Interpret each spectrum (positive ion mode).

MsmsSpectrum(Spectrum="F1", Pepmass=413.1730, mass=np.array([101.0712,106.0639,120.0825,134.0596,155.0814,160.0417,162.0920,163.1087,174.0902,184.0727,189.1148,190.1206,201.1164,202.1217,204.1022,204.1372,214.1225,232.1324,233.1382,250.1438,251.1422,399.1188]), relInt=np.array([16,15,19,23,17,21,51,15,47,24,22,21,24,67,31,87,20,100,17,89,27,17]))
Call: Ion formula probably C19H29N2O6S+. This scan alone may not settle the call. Elutes at 1.9 min.
Assigned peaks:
  250.1438: C14H20NO3+ (C5H9NO3S lost)
  232.1324: C14H18NO2+ (C5H11NO4S lost)
  214.1225: C14H16NO+ (C5H13NO5S lost)
  204.1372: C13H18NO+
  204.1022: C12H14NO2+
  202.1217: C13H16NO+
  189.1148: C12H15NO+•
  184.0727: C9H12O4+•
  174.0902: C11H12NO+
  162.0920: C10H12NO+
  160.0417: C6H10NO2S+
  155.0814: C7H11N2O2+
  134.0596: C8H8NO+
  101.0712: C4H9N2O+

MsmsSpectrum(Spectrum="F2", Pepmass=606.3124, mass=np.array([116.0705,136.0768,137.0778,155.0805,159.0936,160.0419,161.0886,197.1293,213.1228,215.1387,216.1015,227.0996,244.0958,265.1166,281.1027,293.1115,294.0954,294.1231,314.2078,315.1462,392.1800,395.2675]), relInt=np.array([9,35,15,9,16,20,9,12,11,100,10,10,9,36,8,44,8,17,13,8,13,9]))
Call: Ion formula probably C29H44N5O9+. Elutes at 1.9 min.
Assigned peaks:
  392.1800: C19H26N3O6+
  314.2078: C15H28N3O4+
  294.1231: C17H16N3O2+
  244.0958: C14H14NO3+
  216.1015: C13H14NO2+
  215.1387: C10H19N2O3+
  213.1228: C10H17N2O3+
  197.1293: C10H17N2O2+
  155.0805: C7H11N2O2+
  116.0705: C5H10NO2+
Structure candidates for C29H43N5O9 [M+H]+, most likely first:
  CC(C)C(NC(=O)C(Cc1ccc(O)cc1)NC(=O)CCC(N)C(=O)O)C(=O)NC(C(=O)N1CCCC1C(=O)O)C(C)C (in silico) (11%)
  not listed (89%)

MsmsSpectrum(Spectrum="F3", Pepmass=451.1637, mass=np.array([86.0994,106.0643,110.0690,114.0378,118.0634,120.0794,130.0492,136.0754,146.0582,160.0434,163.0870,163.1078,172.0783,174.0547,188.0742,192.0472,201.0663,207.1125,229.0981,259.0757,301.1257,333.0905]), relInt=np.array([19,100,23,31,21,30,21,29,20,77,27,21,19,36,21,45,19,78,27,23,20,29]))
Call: Ion formula probably C20H27N4O6S+. Elutes at 2.0 min.
Assigned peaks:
  333.0905: C16H17N2O4S+ (C4H10N2O2 lost)
  301.1257: C18H21O2S+ (C2H6N4O4 lost)
  229.0981: C13H13N2O2+
  207.1125: C11H15N2O2+
  201.0663: C11H9N2O2+
  192.0472: C10H10NOS+
  188.0742: C8H14NO2S+
  174.0547: C10H8NO2+
  172.0783: C8H14NOS+
  163.1078: C6H15N2O3+
  163.0870: C9H11N2O+
  160.0434: C6H10NO2S+
  146.0582: C7H6N4+•
  136.0754: C8H10NO+
  130.0492: C5H8NO3+
  114.0378: C5H8NS+
  106.0643: C7H8N+

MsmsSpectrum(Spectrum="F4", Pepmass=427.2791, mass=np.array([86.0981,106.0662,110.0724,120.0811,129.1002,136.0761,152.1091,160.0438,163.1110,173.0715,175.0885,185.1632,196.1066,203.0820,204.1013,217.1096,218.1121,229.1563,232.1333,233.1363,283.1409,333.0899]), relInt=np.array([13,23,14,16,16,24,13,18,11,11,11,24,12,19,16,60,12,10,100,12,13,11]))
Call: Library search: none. No formula scored well. Small ions: 136.0761 C8H10NO+, 120.0811 C8H10N+. Elutes at 2.0 min.

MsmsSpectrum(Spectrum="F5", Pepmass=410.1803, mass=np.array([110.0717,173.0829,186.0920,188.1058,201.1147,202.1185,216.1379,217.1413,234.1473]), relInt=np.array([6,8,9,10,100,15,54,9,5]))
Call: Ion formula probably C20H28NO8+. This scan alone may not settle the call. Elutes at 2.0 min.
Assigned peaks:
  234.1473: C14H20NO2+ (C6H8O6 lost)
  216.1379: C14H18NO+ (C6H10O7 lost)
  201.1147: C13H15NO+•
  188.1058: C12H14NO+
  186.0920: C12H12NO+

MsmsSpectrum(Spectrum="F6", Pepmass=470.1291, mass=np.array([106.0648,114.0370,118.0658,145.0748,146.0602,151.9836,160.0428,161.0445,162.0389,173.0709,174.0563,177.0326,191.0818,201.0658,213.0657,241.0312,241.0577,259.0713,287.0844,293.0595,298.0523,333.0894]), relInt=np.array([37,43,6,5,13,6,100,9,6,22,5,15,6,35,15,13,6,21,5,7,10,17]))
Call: Probably not a sample metabolite as such: calcium adduct ion, CaC15H27N4O9Na+. Elutes at 2.0 min.

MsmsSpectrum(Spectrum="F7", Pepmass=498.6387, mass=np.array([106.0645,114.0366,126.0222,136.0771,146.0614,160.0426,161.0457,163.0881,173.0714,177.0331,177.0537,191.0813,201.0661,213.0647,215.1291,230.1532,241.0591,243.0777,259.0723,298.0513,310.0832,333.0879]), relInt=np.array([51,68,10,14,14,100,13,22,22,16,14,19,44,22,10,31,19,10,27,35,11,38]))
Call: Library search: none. No formula scored well. Small ions: 106.0645 C7H8N+. Elutes at 2.0 min.

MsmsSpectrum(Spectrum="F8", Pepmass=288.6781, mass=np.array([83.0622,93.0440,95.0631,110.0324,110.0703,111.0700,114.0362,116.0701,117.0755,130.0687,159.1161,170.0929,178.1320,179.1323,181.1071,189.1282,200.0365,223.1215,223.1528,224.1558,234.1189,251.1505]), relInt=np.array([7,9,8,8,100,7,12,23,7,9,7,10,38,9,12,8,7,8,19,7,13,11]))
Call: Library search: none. No formula scored well. Elutes at 2.0 min.

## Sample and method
Source: Mus musculus
Acquired on: impact
Genotype: ApoE knockout
Material: feces
Dataset: ApoE-Knockout Mice Hypoxia Antibiotics
MassIVE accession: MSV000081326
